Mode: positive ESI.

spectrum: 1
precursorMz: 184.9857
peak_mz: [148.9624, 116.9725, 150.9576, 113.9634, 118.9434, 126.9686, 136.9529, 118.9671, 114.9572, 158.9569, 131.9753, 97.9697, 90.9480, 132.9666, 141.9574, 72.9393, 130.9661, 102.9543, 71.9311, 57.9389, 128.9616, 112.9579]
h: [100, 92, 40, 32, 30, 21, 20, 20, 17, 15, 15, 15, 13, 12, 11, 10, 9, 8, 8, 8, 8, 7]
Reads as inorganic or metal-containing ion. Estimated probability 0.80. Retention 13.2 min.

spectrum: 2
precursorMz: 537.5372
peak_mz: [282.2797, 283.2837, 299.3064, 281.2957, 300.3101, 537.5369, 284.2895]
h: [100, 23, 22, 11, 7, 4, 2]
label: ["C18H36NO+", null, "C18H39N2O+", "C18H37N2+", null, "C34H69N2O2+ precursor", null]
Tentatively N-[2-(hexadecanoylamino)ethyl]hexadecanamide, CCCCCCCCCCCCCCCC(=O)NCCNC(=O)CCCCCCCCCCCCCCC or a related isomer (C34H68N2O2, [M+H]+). Estimated probability 0.68. Retention 11.9 min.
Possible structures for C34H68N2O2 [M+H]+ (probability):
N-[2-(hexadecanoylamino)ethyl]hexadecanamide, CCCCCCCCCCCCCCCC(=O)NCCNC(=O)CCCCCCCCCCCCCCC, p=0.68
other, p=0.32

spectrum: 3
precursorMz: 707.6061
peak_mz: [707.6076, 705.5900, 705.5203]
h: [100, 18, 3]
Best ion formula, uncertain: C44H84ClN2S+. A better scan would help confirm this. Retention 11.1 min.

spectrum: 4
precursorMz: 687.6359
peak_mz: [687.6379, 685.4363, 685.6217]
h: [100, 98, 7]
The ion is C42H84N2NaO3+. This ion alone may not settle the call. Retention 11.3 min.

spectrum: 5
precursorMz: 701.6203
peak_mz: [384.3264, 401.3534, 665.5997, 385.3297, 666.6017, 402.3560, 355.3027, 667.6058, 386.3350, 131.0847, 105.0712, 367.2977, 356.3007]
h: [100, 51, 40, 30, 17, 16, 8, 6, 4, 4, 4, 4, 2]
label: ["C26H42NO+", "C26H45N2O+", "C44H77N2O2+ loss of 2 H2O", null, null, null, "C25H39O+", null, null, null, null, null, null]
Best ion formula, uncertain: C44H81N2O4+. Class: Fatty Acyls. Estimated probability 0.67. Retention 9.5 min.
Possible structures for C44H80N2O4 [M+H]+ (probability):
CCCCCCC(O)CCCCCCCCCCC(=O)NCc1cccc(CNC(=O)CCCCCCCCCCC(O)CCCCCC)c1, p=0.28
CCCCCCC(O)CCCCCCCCCCC(=O)NCc1ccc(CNC(=O)CCCCCCCCCCC(O)CCCCCC)cc1, p=0.17
CCCCCCCC(O)CCCCCCCCCC(=O)NCc1cccc(CNC(=O)CCCCCCCCCC(O)CCCCCCC)c1, p=0.03
other, p=0.52

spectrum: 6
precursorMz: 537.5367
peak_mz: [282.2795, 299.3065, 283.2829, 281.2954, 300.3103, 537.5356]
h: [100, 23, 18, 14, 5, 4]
label: ["C18H36NO+", "C18H39N2O+", null, "C18H37N2+", null, "C34H69N2O2+ precursor"]
Tentatively N-[2-(hexadecanoylamino)ethyl]hexadecanamide, CCCCCCCCCCCCCCCC(=O)NCCNC(=O)CCCCCCCCCCCCCCC or a related isomer (C34H68N2O2, [M+H]+). Class: Fatty Acyls. Estimated probability 0.68. Retention 12.0 min.
Possible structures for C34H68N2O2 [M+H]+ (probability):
N-[2-(hexadecanoylamino)ethyl]hexadecanamide, CCCCCCCCCCCCCCCC(=O)NCCNC(=O)CCCCCCCCCCCCCCC, p=0.68
other, p=0.32

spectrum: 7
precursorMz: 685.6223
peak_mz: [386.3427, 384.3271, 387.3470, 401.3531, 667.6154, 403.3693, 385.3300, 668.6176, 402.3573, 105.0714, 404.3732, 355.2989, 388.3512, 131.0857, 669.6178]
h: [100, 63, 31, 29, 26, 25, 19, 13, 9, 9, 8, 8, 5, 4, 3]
label: ["C26H44NO+", "C26H42NO+", null, "C26H45N2O+", "C44H79N2O2+ loss of H2O", "C26H47N2O+", null, null, null, null, null, "C25H39O+", null, "C10H11+", null]
Best ion formula, uncertain: C44H81N2O3+. Estimated probability 0.59. Retention 11.0 min.
Possible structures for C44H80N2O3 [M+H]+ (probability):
CCCCCCCCCCCCCCCCCC(=O)NCc1cccc(CNC(=O)CCCCCCCCCCC(O)CCCCCC)c1, p=0.26
other, p=0.74

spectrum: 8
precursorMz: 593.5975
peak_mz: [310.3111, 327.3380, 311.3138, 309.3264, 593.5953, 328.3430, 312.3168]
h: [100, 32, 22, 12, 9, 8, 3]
label: ["C20H40NO+", "C20H43N2O+", null, "C20H41N2+", "C38H77N2O2+ precursor", null, null]
[M+H]+ of C38H76N2O2; probably CCCCCCCCCCCCCCCCCC(=O)NCCNC(=O)CCCCCCCCCCCCCCCCC or a near isomer. Class: Fatty Acyls. Estimated probability 0.75. Retention 11.9 min.
Possible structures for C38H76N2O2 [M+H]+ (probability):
CCCCCCCCCCCCCCCCCC(=O)NCCNC(=O)CCCCCCCCCCCCCCCCC, p=0.75
other, p=0.25

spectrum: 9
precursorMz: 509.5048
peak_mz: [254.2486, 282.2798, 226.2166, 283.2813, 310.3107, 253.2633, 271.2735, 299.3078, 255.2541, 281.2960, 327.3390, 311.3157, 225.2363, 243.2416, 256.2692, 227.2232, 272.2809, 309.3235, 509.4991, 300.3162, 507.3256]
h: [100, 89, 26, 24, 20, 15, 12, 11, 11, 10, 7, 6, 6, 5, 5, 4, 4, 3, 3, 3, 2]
label: ["C16H32NO+", "C18H36NO+", "C14H28NO+", null, "C20H40NO+", "C16H33N2+", "C16H35N2O+", "C18H39N2O+", null, "C18H37N2+", "C20H43N2O+", null, null, null, null, null, null, null, "C32H65N2O2+ precursor", null, null]
Tentatively N-[2-(tetradecanoylamino)ethyl]hexadecanamide, CCCCCCCCCCCCCCCC(=O)NCCNC(=O)CCCCCCCCCCCCC or a related isomer (C32H64N2O2, [M+H]+). Estimated probability 0.50. Retention 11.2 min.
Possible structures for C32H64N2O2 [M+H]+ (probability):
N-[2-(tetradecanoylamino)ethyl]hexadecanamide, CCCCCCCCCCCCCCCC(=O)NCCNC(=O)CCCCCCCCCCCCC, p=0.50
other, p=0.50

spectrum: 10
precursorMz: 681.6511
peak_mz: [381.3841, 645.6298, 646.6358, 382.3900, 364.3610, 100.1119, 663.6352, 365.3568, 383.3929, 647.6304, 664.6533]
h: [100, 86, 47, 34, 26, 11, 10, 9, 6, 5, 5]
label: ["C24H49N2O+", "C42H81N2O2+ loss of 2 H2O", null, null, null, "C6H14N+", null, null, null, null, null]
Tentatively CCCCCCC(O)CCCCCCCCCCC(=O)NCCCCCCNC(=O)CCCCCCCCCCC(O)CCCCCC or a related isomer (C42H84N2O4, [M+H]+). Class: Fatty Acyls. Estimated probability 0.51. Retention 9.6 min.
Possible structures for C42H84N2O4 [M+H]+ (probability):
CCCCCCC(O)CCCCCCCCCCC(=O)NCCCCCCNC(=O)CCCCCCCCCCC(O)CCCCCC, p=0.51
CCCCCCCCC(O)CCCCCCCCC(=O)NCCCCCCNC(=O)CCCCCCCCC(O)CCCCCCCC, p=0.04
other, p=0.45

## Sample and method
MS platform: maXis
Run details: method: C18 UHPLC, positive mode, maXis Impact; run type: blank
Study: GFOP - Food - Beverage - plate28 beverage
